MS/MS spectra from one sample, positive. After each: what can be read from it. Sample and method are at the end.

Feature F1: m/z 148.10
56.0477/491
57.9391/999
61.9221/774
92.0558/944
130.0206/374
Reads as inorganic or metal-containing ion. A better scan would help confirm this. tR 11.8 min.

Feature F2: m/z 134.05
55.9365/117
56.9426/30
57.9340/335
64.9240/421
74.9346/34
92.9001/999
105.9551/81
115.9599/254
Reads as inorganic or metal-containing ion. tR 11.8 min.

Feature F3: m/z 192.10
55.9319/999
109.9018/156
Reads as inorganic or metal-containing ion. A better scan would help confirm this. tR 11.8 min.

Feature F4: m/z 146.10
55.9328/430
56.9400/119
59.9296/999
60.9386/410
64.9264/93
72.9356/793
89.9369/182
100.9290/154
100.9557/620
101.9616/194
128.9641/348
Reads as inorganic or metal-containing ion. tR 11.8 min.

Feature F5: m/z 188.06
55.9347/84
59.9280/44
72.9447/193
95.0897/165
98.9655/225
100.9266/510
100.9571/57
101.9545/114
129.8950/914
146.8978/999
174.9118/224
Reads as inorganic or metal-containing ion. A better scan would help confirm this. tR 11.8 min.

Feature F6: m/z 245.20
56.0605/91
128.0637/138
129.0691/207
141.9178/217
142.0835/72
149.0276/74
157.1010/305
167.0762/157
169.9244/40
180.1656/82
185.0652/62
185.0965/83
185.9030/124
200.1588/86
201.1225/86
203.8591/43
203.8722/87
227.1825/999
Reads as inorganic or metal-containing ion. A better scan would help confirm this. tR 11.8 min.

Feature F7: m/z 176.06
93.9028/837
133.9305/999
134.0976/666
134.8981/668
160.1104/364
Reads as inorganic or metal-containing ion. A better scan would help confirm this. tR 11.8 min.

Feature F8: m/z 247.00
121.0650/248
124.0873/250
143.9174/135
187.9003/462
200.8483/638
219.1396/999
Unknown. tR 11.8 min.

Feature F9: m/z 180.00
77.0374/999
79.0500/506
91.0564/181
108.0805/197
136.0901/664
Reads as inorganic or metal-containing ion. A better scan would help confirm this. tR 11.8 min.

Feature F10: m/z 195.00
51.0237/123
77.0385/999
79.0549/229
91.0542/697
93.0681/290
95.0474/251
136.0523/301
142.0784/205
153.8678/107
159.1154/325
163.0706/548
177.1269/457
Unassigned. tR 11.8 min.

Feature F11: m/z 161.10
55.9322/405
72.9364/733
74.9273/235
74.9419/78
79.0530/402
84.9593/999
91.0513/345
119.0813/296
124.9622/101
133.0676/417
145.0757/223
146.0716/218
Reads as inorganic or metal-containing ion. A better scan would help confirm this. tR 11.8 min.

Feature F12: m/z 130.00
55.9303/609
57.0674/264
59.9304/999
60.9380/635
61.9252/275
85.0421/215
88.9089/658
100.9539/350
Reads as inorganic or metal-containing ion. tR 11.8 min.

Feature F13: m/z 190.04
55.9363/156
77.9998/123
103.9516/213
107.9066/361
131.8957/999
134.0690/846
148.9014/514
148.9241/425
Reads as inorganic or metal-containing ion. A better scan would help confirm this. tR 11.8 min.

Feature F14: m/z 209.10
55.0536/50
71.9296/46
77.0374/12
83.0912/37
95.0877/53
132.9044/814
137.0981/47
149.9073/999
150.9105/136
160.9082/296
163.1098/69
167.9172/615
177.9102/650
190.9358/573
Reads as inorganic or metal-containing ion. tR 11.8 min.

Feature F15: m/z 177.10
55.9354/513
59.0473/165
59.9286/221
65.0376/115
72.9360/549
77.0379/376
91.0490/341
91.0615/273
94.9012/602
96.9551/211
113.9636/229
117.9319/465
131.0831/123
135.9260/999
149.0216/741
Reads as inorganic or metal-containing ion. A better scan would help confirm this. tR 11.8 min.

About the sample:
Organism or sample type: Mus musculus
MS platform: ABI Sciex 5600 TripleTOF
Genotype: wild type
Treatment: PCB126
Material: serum
This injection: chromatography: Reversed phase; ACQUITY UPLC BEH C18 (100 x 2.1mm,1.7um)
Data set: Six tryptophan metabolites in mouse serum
